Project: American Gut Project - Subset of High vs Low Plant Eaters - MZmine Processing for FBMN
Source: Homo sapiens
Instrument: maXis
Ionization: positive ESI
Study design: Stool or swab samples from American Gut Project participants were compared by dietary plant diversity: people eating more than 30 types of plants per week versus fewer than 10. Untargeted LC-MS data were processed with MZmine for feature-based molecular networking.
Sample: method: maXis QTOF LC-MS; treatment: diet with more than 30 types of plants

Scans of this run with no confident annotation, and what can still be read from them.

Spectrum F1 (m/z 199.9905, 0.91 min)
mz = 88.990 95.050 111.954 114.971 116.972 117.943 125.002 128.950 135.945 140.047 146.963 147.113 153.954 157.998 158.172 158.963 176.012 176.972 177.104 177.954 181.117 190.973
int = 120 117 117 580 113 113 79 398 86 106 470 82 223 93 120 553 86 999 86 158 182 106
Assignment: Reads as inorganic or metal-containing ion. Estimated probability 0.80.

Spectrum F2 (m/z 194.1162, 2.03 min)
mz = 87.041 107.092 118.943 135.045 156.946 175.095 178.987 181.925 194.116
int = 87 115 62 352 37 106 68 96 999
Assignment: Best ion formula, uncertain: C11H16NO2+. A better scan would help confirm this.

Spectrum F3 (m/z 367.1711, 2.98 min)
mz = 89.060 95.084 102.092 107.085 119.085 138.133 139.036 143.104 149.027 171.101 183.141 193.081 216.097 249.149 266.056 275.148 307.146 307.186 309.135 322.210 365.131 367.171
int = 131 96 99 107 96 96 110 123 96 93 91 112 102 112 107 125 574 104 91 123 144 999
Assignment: Best ion formula, uncertain: C17H28NaO7+. A better scan would help confirm this.

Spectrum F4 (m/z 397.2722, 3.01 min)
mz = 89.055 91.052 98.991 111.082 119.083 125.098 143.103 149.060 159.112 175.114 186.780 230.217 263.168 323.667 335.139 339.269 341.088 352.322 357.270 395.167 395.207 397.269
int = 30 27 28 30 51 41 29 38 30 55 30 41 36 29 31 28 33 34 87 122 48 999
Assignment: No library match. Formula: undetermined.

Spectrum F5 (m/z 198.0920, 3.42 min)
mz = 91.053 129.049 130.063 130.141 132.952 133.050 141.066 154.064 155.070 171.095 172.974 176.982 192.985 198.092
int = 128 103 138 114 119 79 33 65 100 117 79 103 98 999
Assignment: Composition C13H12NO+; not identified further. A better scan would help confirm this.

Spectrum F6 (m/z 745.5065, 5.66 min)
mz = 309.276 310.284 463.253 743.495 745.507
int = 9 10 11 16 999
assignment = - - [C22H39O10+] - [C38H74NaO12+ (precursor)]
Assignment: Likely formula C38H74O12 ([M+Na]+, ion C38H74NaO12+). Estimated probability 0.71.
Structure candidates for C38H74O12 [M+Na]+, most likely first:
  16% CCCCCCCCC=CCCCCCCCC(=O)OCCOCCOCCOCCOCCOCCOCCOCCOCCOCCO (in silico)
  84% something else

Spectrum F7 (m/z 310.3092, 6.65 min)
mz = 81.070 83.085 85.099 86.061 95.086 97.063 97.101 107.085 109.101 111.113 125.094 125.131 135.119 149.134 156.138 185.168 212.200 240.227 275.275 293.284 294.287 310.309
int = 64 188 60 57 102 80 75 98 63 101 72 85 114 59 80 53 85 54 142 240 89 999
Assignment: Probably FA 20:1 amide, C20H39NO, as [M+H]+.

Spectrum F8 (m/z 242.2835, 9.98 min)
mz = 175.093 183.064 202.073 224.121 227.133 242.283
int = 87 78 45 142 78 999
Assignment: Best ion formula, uncertain: C16H36N+.

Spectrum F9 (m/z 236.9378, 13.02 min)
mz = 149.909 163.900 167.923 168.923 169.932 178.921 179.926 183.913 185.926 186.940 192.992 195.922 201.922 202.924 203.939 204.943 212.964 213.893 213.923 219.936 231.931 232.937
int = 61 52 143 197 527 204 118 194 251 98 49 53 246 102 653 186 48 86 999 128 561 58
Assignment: Reads as inorganic or metal-containing ion. Estimated probability 0.80.
